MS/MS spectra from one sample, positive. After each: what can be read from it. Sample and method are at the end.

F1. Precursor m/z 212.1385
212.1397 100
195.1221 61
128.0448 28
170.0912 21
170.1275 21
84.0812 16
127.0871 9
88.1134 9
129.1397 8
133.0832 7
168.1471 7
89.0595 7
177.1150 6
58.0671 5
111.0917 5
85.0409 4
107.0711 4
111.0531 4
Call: Best ion formula, uncertain: C10H18N3O2+. This spectrum alone may not be enough to confirm it. (p = 0.59). tR 18.1 min.
Peak formulas, by exact mass: 84.0812: C5H10N+; 111.0917: C6H11N2+; 127.0871: C6H11N2O+ loss of C4H7NO; 128.0448: C4H6N3O2+ loss of C6H12; 129.1397: C7H17N2+ loss of C3HNO2; 170.0912: C7H12N3O2+ loss of C3H6; 170.1275: C8H16N3O+ loss of C2H2O; 212.1397: C10H18N3O2+ (precursor)

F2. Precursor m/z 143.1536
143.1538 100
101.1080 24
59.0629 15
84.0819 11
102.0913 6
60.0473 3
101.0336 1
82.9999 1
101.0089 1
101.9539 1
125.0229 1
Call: Ion C8H19N2+, likely [M+H]+ of C8H18N2; structure open. (p = 0.87). tR 18.2 min.
Structure candidates for C8H18N2 [M+H]+, most likely first: N,N'-di(propan-2-yl)ethene-1,2-diamine, CC(C)NC=CNC(C)C 0.06; N,N'-di(propan-2-yl)ethanimidamide, CC(=NC(C)C)NC(C)C 0.06; none of these 0.88
Peak formulas, by exact mass: 84.0819: C5H10N+ loss of C3H9N; 101.1080: C5H13N2+ loss of C3H6; 143.1538: C8H19N2+ (precursor)

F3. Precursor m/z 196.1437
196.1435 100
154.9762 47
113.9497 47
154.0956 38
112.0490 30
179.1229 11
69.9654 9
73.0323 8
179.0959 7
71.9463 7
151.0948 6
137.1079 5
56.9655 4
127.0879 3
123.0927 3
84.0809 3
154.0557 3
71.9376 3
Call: Best ion formula, uncertain: C10H18N3O+. This ion alone may not settle the call. Much of the strong signal is not assigned to this ion. tR 18.3 min.

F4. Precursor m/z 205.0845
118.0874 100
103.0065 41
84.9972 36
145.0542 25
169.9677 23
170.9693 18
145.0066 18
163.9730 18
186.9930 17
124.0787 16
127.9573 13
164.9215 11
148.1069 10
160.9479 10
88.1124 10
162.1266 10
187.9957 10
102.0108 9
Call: Reads as calcium adduct ion (CaC6H17N2O3+). A better scan would help confirm this. (p = 0.61). tR 18.1 min.

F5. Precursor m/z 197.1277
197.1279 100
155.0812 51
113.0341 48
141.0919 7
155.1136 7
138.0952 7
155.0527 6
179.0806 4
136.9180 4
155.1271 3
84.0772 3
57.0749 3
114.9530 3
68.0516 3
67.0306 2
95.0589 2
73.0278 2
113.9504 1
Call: Ion C10H17N2O2+, likely [M+H]+ of C10H16N2O2; structure open. A better scan would help confirm this. (p = 0.80). tR 17.9 min.
Peak formulas, by exact mass: 113.0341: C4H5N2O2+ loss of C6H12; 141.0919: C8H13O2+ loss of C2H4N2; 155.0812: C7H11N2O2+ loss of C3H6; 197.1279: C10H17N2O2+ (precursor)

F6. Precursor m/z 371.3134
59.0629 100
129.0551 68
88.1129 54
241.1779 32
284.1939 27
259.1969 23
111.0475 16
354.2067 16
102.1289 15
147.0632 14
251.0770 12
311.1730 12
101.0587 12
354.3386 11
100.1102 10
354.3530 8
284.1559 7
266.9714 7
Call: Small ions: 129.0551 C6H9O3+, 102.1289 C6H16N+, 88.1129 C5H14N+. No confident formula. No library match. tR 18.2 min.

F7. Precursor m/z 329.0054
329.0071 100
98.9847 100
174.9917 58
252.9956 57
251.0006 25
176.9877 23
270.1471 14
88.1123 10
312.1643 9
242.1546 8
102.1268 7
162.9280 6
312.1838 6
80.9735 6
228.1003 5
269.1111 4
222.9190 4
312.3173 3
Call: Small ions: 102.1268 C6H16N+, 88.1123 C5H14N+. No confident formula. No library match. tR 18.2 min.

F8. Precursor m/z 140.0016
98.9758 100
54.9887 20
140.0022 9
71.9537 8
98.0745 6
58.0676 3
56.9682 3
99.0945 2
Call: Likely inorganic or metal-containing ion. (p = 0.80). tR 18.3 min.

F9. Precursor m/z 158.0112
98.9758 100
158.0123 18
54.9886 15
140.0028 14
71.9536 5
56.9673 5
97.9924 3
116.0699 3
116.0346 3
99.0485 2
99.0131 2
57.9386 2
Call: Likely inorganic or metal-containing ion. (p = 0.80). tR 18.2 min.

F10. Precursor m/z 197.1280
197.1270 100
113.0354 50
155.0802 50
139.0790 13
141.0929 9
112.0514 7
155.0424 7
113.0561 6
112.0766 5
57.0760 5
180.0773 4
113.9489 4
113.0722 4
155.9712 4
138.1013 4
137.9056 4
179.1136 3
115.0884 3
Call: Ion C10H17N2O2+, likely [M+H]+ of C10H16N2O2; structure open. (p = 0.87). tR 18.3 min.
Structure candidates for C10H16N2O2 [M+H]+, most likely first: 1,3-dipropylpyrimidine-2,4-dione, CCCn1ccc(=O)n(CCC)c1=O 0.16; none of these 0.84
Peak formulas, by exact mass: 112.0766: C6H10NO+ loss of C4H7NO; 113.0354: C4H5N2O2+ loss of C6H12; 155.0802: C7H11N2O2+ loss of C3H6; 197.1270: C10H17N2O2+ (precursor)

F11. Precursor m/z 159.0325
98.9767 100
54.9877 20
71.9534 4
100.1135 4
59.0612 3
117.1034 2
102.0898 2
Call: Likely inorganic or metal-containing ion. (p = 0.80). tR 18.3 min.

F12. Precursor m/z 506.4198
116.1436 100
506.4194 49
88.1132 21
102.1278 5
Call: Ranked ion formulas (unconfirmed): C31H56NO4+ (88% of fragment height). If right, neutral C31H55NO4, [M+H]+. Under C31H56NO4+: fragments: 116.1436 C7H18N+, 102.1278 C6H16N+, 88.1132 C5H14N+. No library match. tR 16.8 min.

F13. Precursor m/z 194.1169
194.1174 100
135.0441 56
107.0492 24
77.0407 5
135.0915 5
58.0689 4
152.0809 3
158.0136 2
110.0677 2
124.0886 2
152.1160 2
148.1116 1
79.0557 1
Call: Ion formula C11H16NO2+; adduct and structure open. A better scan would help confirm this. (p = 0.98). tR 18.0 min.
Peak formulas, by exact mass: 107.0492: C7H7O+ loss of C4H9NO; 135.0441: C8H7O2+ loss of C3H9N; 194.1174: C11H16NO2+ (precursor)

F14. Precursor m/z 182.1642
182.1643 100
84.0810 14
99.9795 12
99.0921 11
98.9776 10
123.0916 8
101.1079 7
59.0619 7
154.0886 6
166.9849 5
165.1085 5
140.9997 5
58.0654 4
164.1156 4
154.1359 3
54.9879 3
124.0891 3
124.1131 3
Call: Best ion formula, uncertain: C10H20N3+. A better scan would help confirm this. tR 18.3 min.

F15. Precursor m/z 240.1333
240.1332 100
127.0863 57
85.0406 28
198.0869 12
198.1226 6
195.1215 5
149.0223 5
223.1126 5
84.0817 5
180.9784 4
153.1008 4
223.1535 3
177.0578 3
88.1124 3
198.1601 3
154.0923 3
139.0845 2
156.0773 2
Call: Best ion formula, uncertain: C11H18N3O3+. (p = 0.59). tR 18.0 min.
Peak formulas, by exact mass: 84.0817: C5H10N+; 85.0406: C3H5N2O+; 88.1124: C5H14N+; 127.0863: C6H11N2O+; 198.0869: C8H12N3O3+ loss of C3H6; 198.1226: C9H16N3O2+ loss of C2H2O; 240.1332: C11H18N3O3+ (precursor)

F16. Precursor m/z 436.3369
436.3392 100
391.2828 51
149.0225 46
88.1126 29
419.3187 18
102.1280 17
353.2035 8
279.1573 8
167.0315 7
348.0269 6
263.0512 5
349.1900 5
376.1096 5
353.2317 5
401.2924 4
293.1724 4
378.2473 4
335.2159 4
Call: Small ions: 102.1280 C6H16N+, 88.1126 C5H14N+. No confident formula. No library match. tR 16.4 min.

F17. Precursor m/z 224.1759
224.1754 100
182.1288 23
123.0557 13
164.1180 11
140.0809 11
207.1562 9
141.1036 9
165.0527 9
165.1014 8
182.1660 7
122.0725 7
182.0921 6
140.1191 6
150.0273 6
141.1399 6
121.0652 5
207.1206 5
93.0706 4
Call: Mass differences fit C2H2O to 182.1660, C3H6 to 182.1288. Small ions: 93.0706 C7H9+. Ranked ion formulas (unconfirmed): C12H22N3O+ (59% of fragment height). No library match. tR 18.3 min.

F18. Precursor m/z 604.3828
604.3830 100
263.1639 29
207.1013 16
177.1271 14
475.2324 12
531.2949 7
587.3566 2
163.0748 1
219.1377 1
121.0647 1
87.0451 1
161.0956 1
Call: Tentatively Cc1cc(CCC(=O)OCCOCCOCCOC(=O)CCc2cc(C)c(O)c(C(C)(C)C)c2)cc(C(C)(C)C)c1O (C34H50O8, [M+NH4]+). (p = 0.68). tR 19.1 min.
Structure candidates for C34H50O8 [M+NH4]+, most likely first: Cc1cc(CCC(=O)OCCOCCOCCOC(=O)CCc2cc(C)c(O)c(C(C)(C)C)c2)cc(C(C)(C)C)c1O 0.68; Cc1cc(O)c(C(C)(C)C)cc1CCC(=O)OCCOCCOCCOC(=O)CCc1cc(C(C)(C)C)c(O)cc1C 0.05; none of these 0.27
Peak formulas, by exact mass: 163.0748: C10H11O2+; 177.1271: C12H17O+; 207.1013: C12H15O3+; 219.1377: C14H19O2+; 263.1639: C16H23O3+; 475.2324: C26H35O8+; 531.2949: C30H43O8+ loss of C4H11N; 587.3566: C34H51O8+ loss of NH3; 604.3830: C34H54NO8+ (precursor)

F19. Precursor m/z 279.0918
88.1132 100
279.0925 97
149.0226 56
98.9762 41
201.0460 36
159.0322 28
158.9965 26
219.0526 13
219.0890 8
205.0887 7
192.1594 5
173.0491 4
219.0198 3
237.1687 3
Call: Best ion formula, uncertain: C18H16OP+. Much of the strong signal is not assigned to this ion. tR 17.8 min.

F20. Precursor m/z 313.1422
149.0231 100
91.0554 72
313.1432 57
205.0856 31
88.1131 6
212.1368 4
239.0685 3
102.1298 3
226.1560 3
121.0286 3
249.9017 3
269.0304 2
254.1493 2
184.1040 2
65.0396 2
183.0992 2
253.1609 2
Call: Likely Benzyl butyl phthalate, CCCCOC(=O)c1ccccc1C(=O)OCc1ccccc1 or a close isomer (C19H20O4, [M+H]+). Class: Benzene and substituted derivatives. (p = 0.80). tR 17.9 min.
Structure candidates for C19H20O4 [M+H]+, most likely first: Benzyl butyl phthalate, CCCCOC(=O)c1ccccc1C(=O)OCc1ccccc1 0.44; none of these 0.56
Peak formulas, by exact mass: 91.0554: C7H7+; 149.0231: C8H5O3+; 205.0856: C12H13O3+; 313.1432: C19H21O4+ (precursor)

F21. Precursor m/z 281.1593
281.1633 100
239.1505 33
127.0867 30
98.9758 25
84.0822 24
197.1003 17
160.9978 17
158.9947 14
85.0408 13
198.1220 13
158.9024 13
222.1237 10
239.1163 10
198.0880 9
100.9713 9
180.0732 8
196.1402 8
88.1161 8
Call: Mass differences fit C2H2O to 239.1505. Small ions: 85.0408 C3H5N2O+. No confident formula. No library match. tR 18.1 min.

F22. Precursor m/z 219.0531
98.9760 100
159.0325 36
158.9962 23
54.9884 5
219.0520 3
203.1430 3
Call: Likely metal adduct ion. (p = 0.60). tR 18.5 min.

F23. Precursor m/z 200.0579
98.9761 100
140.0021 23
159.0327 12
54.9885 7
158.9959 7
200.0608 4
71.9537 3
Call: Reads as calcium adduct ion (CaC7H14NO3+). (p = 0.58). tR 18.1 min.

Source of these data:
Organism: Homo sapiens
Clinical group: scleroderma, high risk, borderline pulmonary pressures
Treatment: peak exercise
Method: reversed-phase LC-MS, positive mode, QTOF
Material: plasma
Title: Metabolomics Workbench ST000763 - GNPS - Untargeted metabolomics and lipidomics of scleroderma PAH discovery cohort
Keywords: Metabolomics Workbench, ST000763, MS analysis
